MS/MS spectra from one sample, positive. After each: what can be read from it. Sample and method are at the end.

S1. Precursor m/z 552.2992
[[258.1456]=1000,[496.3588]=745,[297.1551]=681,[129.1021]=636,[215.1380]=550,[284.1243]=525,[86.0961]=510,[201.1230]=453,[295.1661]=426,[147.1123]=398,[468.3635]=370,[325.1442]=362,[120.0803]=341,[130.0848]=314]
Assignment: Best ion formula, uncertain: C26H42N5O8+. (p = 0.56). Eluted at 3.6 min.
Peak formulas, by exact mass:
  86.0961 = C5H12N+
  120.0803 = C8H10N+
  129.1021 = C6H13N2O+
  147.1123 = C6H15N2O2+
  201.1230 = C9H17N2O3+
  215.1380 = C10H19N2O3+
  284.1243 = C14H20O6+•
  295.1661 = C18H21N3O+•
  297.1551 = C13H21N4O4+

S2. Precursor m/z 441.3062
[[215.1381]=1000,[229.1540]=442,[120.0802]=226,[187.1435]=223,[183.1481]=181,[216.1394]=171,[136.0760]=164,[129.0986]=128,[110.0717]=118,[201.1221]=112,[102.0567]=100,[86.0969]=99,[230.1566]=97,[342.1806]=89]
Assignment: C22H41N4O5+; most likely C22H40N4O5 as [M+H]+. No structure assigned. A better scan would help confirm this. (p = 0.89). Eluted at 3.6 min.
Peak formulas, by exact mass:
  86.0969 = C5H12N+
  110.0717 = C5H8N3+
  120.0802 = C8H10N+
  136.0760 = C8H10NO+
  183.1481 = C10H19N2O+
  187.1435 = C9H19N2O2+
  201.1221 = C9H17N2O3+
  215.1381 = C10H19N2O3+
  229.1540 = C11H21N2O3+

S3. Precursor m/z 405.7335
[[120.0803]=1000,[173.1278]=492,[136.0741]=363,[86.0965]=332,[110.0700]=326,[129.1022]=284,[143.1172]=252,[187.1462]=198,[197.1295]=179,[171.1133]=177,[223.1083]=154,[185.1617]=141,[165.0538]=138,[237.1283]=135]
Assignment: By mass alone: 173.1278 C8H17N2O2+, 143.1172 C7H15N2O+, 129.1022 C6H13N2O+, 120.0803 C8H10N+, 86.0965 C5H12N+. Commonly read as 120.0803 (phenylalanine immonium), 86.0965 (leucine or isoleucine immonium), though other structures fit. No formula scored well. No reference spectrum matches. Eluted at 3.5 min.

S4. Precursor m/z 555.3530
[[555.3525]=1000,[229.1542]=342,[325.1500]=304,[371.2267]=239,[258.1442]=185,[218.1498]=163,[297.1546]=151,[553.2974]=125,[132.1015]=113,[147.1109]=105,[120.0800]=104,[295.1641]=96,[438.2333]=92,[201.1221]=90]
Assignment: By mass alone: 132.1015 C6H14NO2+, 120.0800 C8H10N+. Commonly read as 120.0800 (phenylalanine immonium), though other structures fit. No formula scored well. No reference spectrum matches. Eluted at 3.5 min.

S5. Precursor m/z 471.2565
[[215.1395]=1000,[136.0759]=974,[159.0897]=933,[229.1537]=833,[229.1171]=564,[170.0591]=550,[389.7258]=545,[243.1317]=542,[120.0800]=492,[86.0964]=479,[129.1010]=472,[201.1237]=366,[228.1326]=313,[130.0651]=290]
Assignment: By mass alone: 130.0651 C9H8N+, 120.0800 C8H10N+, 86.0964 C5H12N+. Commonly read as 130.0651 (indole methylene), 120.0800 (phenylalanine immonium), 86.0964 (leucine or isoleucine immonium), though other structures fit. No formula scored well. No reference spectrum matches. Eluted at 3.5 min.

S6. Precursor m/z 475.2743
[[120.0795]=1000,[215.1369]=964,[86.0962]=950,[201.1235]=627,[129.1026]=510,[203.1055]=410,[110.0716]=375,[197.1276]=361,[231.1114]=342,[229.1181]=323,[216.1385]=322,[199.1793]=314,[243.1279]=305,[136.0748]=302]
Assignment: Best ion formula, uncertain: C21H39N4O8+. A better scan would help confirm this. (p = 0.72). Eluted at 3.6 min.
Peak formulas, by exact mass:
  86.0962 = C5H12N+
  110.0716 = C5H8N3+
  120.0795 = C8H10N+
  129.1026 = C6H13N2O+
  136.0748 = C8H10NO+
  197.1276 = C10H17N2O2+
  199.1793 = C11H23N2O+
  201.1235 = C9H17N2O3+
  203.1055 = C13H15O2+
  229.1181 = C10H17N2O4+
  231.1114 = C13H15N2O2+

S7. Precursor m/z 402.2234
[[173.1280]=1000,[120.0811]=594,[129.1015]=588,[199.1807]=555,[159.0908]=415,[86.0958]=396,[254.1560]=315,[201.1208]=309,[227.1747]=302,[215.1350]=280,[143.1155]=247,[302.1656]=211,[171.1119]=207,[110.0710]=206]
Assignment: By mass alone: 173.1280 C8H17N2O2+, 171.1119 C8H15N2O2+, 159.0908 C10H11N2+, 129.1015 C6H13N2O+, 110.0710 C5H8N3+, 86.0958 C5H12N+. Commonly read as 159.0908 (tryptophan immonium), 110.0710 (histidine immonium), 86.0958 (leucine or isoleucine immonium), though other structures fit. No formula scored well. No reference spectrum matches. Eluted at 3.5 min.

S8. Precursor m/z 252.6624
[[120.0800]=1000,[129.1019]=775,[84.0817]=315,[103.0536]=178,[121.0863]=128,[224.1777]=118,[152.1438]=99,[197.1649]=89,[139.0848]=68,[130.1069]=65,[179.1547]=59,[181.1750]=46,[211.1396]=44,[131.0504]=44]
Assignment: No formula scored well. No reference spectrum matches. Eluted at 3.6 min.

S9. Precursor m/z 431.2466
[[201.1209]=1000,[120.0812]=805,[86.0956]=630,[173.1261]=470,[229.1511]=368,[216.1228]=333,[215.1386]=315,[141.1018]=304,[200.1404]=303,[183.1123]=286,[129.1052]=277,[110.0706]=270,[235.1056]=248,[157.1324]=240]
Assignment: By mass alone: 141.1018 C7H13N2O+, 110.0706 C5H8N3+, 86.0956 C5H12N+. Commonly read as 110.0706 (histidine immonium), 86.0956 (leucine or isoleucine immonium), though other structures fit. No formula scored well. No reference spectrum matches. Eluted at 3.6 min.

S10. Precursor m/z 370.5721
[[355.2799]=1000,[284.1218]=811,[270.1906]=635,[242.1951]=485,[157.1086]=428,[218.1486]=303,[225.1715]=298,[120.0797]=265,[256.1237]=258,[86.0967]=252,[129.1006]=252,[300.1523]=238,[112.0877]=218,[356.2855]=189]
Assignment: No formula scored well. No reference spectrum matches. Eluted at 3.6 min.

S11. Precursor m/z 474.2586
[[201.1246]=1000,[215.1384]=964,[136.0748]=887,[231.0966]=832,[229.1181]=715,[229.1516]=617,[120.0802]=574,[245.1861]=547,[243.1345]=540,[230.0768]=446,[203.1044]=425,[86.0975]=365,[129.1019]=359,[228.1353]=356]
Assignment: Best ion formula, uncertain: C25H36N3O6+. This spectrum alone may not be enough to confirm it. (p = 0.64). Eluted at 3.5 min.
Peak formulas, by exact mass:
  120.0802 = C8H10N+
  129.1019 = C6H13N2O+
  136.0748 = C8H10NO+
  201.1246 = C12H15N3+•
  203.1044 = C11H13N3O+•
  215.1384 = C10H19N2O3+
  229.1181 = C10H17N2O4+
  230.0768 = C8H12N3O5+
  231.0966 = C9H15N2O5+
  245.1861 = C12H25N2O3+

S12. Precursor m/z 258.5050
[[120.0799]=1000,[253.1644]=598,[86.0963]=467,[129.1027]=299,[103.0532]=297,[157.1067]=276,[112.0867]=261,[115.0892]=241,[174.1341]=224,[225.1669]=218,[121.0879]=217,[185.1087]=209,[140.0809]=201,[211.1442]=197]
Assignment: No formula scored well. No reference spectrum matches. Eluted at 3.4 min.

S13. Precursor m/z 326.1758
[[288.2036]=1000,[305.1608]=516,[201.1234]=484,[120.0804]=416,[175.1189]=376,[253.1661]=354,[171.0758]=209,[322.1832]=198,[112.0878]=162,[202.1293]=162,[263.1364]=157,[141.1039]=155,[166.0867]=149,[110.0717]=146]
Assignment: By mass alone: 120.0804 C8H10N+. Commonly read as 120.0804 (phenylalanine immonium), though other structures fit. No formula scored well. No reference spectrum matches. Eluted at 3.5 min.

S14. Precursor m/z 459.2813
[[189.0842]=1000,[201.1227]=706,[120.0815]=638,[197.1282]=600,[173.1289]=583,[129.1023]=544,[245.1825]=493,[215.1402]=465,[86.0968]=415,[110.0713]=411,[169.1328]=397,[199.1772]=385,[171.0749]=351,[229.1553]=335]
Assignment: By mass alone: 169.1328 C9H17N2O+, 129.1023 C6H13N2O+, 110.0713 C5H8N3+. Commonly read as 110.0713 (histidine immonium), though other structures fit. No formula scored well. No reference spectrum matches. Eluted at 3.5 min.

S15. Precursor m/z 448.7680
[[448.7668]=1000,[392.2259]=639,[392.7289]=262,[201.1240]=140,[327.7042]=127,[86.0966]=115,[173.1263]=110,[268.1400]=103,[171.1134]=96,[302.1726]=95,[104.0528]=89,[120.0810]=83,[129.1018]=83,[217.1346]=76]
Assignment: By mass alone: 129.1018 C6H13N2O+, 86.0966 C5H12N+. Commonly read as 86.0966 (leucine or isoleucine immonium), though other structures fit. No formula scored well. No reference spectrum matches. Eluted at 3.5 min.

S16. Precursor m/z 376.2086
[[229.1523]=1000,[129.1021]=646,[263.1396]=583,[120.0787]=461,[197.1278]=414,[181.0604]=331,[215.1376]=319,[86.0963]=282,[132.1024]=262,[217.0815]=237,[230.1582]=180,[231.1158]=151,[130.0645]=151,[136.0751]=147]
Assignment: By mass alone: 136.0751 C8H10NO+, 130.0645 C9H8N+, 129.1021 C6H13N2O+, 86.0963 C5H12N+. Commonly read as 130.0645 (indole methylene), 86.0963 (leucine or isoleucine immonium), though other structures fit. No formula scored well. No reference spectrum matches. Eluted at 3.5 min.

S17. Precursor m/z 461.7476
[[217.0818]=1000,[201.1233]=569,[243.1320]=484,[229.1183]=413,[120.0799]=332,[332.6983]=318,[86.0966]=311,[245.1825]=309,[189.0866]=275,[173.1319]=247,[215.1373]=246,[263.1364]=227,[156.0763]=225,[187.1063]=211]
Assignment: By mass alone: 173.1319 C13H17+, 156.0763 C6H10N3O2+, 120.0799 C8H10N+, 86.0966 C5H12N+. Commonly read as 120.0799 (phenylalanine immonium), 86.0966 (leucine or isoleucine immonium), though other structures fit. No formula scored well. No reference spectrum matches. Eluted at 3.4 min.

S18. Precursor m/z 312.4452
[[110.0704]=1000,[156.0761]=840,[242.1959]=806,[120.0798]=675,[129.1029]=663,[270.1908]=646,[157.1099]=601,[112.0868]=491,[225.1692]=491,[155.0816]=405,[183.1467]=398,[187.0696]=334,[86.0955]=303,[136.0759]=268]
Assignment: By mass alone: 112.0868 C5H10N3+, 110.0704 C5H8N3+. Commonly read as 110.0704 (histidine immonium), though other structures fit. No formula scored well. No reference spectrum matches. Eluted at 3.5 min.

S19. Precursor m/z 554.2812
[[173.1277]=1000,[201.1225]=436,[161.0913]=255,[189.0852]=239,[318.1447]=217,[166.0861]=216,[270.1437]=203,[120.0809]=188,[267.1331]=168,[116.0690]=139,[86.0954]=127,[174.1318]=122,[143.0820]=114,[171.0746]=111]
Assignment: C25H40N5O9+; most likely C25H39N5O9 as [M+H]+. No structure assigned. (p = 0.86). Eluted at 3.5 min.
Chance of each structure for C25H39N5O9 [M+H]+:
  CC(C)CC(NC(=O)C(N)CO)C(=O)NC(CO)C(=O)NC(C(=O)NC(Cc1ccccc1)C(=O)O)C(C)O (in silico): 0.07
  CCC(C)C(NC(=O)C(N)CO)C(=O)NC(CO)C(=O)NC(C(=O)NC(Cc1ccccc1)C(=O)O)C(C)O (in silico): 0.04
  something else: 0.89
Peak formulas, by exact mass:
  86.0954 = C5H12N+
  120.0809 = C8H10N+
  143.0820 = C6H11N2O2+
  161.0913 = C6H13N2O3+
  166.0861 = C9H12NO2+
  171.0746 = C5H9N5O2+•
  173.1277 = C8H17N2O2+
  201.1225 = C9H17N2O3+
  267.1331 = C13H19N2O4+
  270.1437 = C12H20N3O4+
  318.1447 = C16H20N3O4+

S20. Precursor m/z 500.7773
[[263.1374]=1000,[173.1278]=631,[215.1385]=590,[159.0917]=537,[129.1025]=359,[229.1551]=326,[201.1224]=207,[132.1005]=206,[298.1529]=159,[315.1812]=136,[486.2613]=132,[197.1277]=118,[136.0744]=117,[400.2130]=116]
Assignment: By mass alone: 173.1278 C8H17N2O2+. No formula scored well. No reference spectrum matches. Eluted at 3.6 min.

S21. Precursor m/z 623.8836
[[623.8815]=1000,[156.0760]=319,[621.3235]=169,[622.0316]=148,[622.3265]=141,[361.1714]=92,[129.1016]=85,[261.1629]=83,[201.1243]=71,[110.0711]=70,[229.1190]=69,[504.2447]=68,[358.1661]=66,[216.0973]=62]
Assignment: By mass alone: 156.0760 C6H10N3O2+, 129.1016 C6H13N2O+, 110.0711 C5H8N3+. Commonly read as 110.0711 (histidine immonium), though other structures fit. No formula scored well. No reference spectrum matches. Eluted at 3.5 min.

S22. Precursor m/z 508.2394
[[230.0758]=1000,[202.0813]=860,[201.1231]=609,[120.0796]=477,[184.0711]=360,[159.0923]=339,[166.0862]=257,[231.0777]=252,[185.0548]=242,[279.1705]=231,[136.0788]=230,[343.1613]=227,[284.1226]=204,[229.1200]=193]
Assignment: By mass alone: 166.0862 C9H12NO2+. No formula scored well. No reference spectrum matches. Eluted at 3.5 min.

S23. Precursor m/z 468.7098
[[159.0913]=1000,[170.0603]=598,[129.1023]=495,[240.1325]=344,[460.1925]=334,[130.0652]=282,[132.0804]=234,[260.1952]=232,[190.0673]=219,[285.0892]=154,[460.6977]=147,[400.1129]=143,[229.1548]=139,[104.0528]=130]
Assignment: By mass alone: 159.0913 C10H11N2+, 132.0804 C9H10N+, 130.0652 C9H8N+. Commonly read as 159.0913 (tryptophan immonium), 130.0652 (indole methylene), though other structures fit. No formula scored well. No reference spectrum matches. Eluted at 3.6 min.

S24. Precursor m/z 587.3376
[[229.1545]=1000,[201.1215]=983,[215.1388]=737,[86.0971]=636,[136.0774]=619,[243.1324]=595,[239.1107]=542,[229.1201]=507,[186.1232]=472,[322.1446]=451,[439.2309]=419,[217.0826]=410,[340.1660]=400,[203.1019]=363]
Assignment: Best ion formula, uncertain: C26H47N6O9+. A better scan would help confirm this. (p = 0.75). Eluted at 3.5 min.
Peak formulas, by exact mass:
  86.0971 = C5H12N+
  186.1232 = C8H16N3O2+
  203.1019 = C8H15N2O4+
  215.1388 = C10H19N2O3+
  217.0826 = C9H9N6O+
  229.1201 = C13H15N3O+•
  229.1545 = C11H21N2O3+
  243.1324 = C11H19N2O4+
  322.1446 = C23H18N2+•

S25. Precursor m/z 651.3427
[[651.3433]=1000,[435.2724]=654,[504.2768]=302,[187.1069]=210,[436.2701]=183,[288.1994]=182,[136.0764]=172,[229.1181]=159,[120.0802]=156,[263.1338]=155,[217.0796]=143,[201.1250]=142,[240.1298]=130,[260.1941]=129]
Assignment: Best ion formula, uncertain: C29H47N8O9+. A better scan would help confirm this. (p = 0.73). Eluted at 3.4 min.
Peak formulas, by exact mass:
  120.0802 = C8H10N+
  187.1069 = C8H15N2O3+
  201.1250 = C12H15N3+•
  217.0796 = C6H11N5O4+•
  240.1298 = C6H18N5O5+
  263.1338 = C9H19N4O5+
  436.2701 = C25H34N5O2+
  504.2768 = C20H38N7O8+ loss of C9H9NO

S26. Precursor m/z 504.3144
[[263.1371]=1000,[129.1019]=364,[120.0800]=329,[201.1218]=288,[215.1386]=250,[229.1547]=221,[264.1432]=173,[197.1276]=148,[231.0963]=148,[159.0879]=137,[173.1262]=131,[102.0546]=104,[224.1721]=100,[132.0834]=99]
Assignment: By mass alone: 129.1019 C6H13N2O+, 120.0800 C8H10N+, 102.0546 C4H8NO2+. Commonly read as 120.0800 (phenylalanine immonium), though other structures fit. No formula scored well. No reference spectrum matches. Eluted at 3.6 min.

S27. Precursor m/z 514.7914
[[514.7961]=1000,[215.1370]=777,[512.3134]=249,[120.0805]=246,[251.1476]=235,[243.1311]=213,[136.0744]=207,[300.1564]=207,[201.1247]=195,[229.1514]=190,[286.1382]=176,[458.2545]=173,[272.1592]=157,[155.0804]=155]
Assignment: By mass alone: 120.0805 C8H10N+. Commonly read as 120.0805 (phenylalanine immonium), though other structures fit. No formula scored well. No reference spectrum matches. Eluted at 3.4 min.

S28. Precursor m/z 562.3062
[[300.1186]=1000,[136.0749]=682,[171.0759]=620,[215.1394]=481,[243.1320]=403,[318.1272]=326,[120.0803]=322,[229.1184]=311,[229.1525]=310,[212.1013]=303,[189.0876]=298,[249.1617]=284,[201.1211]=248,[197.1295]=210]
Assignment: Best ion formula, uncertain: C24H44N5O10+. A better scan would help confirm this. (p = 0.71). Eluted at 3.5 min.
Peak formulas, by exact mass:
  120.0803 = C8H10N+
  136.0749 = C8H10NO+
  171.0759 = C7H11N2O3+
  212.1013 = C9H14N3O3+
  229.1184 = C10H17N2O4+
  243.1320 = C9H17N5O3+•
  300.1186 = C12H18N3O6+

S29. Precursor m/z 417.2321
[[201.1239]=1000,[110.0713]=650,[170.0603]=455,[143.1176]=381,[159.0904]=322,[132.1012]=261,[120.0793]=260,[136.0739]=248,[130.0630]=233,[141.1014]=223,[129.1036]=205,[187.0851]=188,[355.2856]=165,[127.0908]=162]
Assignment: By mass alone: 143.1176 C7H15N2O+, 141.1014 C7H13N2O+, 132.1012 C6H14NO2+, 110.0713 C5H8N3+. Commonly read as 110.0713 (histidine immonium), though other structures fit. No formula scored well. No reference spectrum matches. Eluted at 3.6 min.

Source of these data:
Sample origin: Homo sapiens
Acquired on: maXis
Sample: extract: ethyl acetate and methanol; method: Bruker maXis Impact II, C18 reversed-phase LC-MS/MS; clinical group: cystic fibrosis; material: sputum
Dataset: Longitudinal CF Sputum Samples
